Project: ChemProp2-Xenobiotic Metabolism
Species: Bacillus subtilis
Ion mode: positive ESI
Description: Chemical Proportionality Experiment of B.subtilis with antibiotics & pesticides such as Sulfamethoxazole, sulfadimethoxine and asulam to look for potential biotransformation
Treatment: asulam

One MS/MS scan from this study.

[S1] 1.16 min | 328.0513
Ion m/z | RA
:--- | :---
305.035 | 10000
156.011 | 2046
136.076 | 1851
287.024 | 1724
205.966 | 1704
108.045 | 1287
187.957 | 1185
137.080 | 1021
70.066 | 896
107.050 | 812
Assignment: Low-mass fragments fit 108.045 C6H6NO+, 107.050 C7H7O+.
